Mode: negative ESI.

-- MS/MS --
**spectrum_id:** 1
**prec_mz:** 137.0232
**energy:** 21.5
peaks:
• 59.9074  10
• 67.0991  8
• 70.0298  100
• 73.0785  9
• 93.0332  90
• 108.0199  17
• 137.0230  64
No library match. Formula: undetermined. Neutral losses: CO2 to 93.0332. The spectrum may be mixed. tR 627 s.

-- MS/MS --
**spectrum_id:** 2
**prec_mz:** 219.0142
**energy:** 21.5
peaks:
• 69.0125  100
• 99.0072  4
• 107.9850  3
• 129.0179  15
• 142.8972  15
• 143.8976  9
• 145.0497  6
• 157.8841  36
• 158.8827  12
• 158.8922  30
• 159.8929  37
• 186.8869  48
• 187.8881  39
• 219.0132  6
Reads as inorganic or metal-containing ion. Estimated probability 0.80. The spectrum may be mixed. tR 628 s.

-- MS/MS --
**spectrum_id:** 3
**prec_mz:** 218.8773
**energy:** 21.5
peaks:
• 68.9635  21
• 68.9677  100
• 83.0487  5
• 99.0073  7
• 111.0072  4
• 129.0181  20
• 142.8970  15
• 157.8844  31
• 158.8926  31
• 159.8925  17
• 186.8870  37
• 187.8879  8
Reads as inorganic or metal-containing ion. Estimated probability 0.80. The spectrum may be mixed. tR 629 s.

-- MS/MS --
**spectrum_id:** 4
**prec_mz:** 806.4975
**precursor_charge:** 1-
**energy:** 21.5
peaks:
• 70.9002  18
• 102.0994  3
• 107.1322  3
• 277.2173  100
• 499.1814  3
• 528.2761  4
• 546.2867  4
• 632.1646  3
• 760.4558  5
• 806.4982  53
Ion formula probably C42H74NNaO10P-. This ion alone may not settle the call. Estimated probability 0.71. tR 630 s.
Fragment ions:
  806.4982 C42H74NNaO10P- precursor
  277.2173 C18H29O2-

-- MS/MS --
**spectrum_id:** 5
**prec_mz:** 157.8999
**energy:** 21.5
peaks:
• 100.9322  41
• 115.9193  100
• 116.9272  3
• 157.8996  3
Reads as inorganic or metal-containing ion. Estimated probability 0.80. tR 630 s.

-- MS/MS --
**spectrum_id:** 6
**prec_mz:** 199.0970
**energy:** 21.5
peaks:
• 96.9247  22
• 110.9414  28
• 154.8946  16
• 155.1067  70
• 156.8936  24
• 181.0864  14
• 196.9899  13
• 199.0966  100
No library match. Formula: undetermined. Neutral losses: CO2 to 155.1067. The spectrum may be mixed. tR 630 s.

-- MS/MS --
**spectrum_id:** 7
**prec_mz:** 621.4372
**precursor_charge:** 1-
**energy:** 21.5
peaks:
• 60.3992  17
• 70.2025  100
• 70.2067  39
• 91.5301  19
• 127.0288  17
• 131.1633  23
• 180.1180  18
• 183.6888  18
Ion formula probably C36H61O8-. Some main peaks are unassigned, so the spectrum may be mixed. tR 631 s.

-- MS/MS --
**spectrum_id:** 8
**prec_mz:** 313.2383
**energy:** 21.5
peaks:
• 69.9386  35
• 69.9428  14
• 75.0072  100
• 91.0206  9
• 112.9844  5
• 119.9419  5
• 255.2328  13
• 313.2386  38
Ion formula probably C18H33O4-. Some main peaks are unassigned, so the spectrum may be mixed. tR 631 s.

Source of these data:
Source: Solanum lycopersicum
Instrument: Thermo Q Exactive Plus Orbitrap
Study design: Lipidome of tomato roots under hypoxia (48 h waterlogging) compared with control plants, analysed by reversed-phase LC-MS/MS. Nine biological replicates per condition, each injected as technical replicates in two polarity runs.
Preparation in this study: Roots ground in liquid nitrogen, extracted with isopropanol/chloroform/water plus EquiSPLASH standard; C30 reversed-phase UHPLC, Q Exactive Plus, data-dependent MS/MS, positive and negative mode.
Strain: Moneymaker
Extract: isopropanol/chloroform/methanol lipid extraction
Material: roots
Treatment: hypoxia (48 h waterlogging)
Method: C30 reversed phase, negative mode
Dataset: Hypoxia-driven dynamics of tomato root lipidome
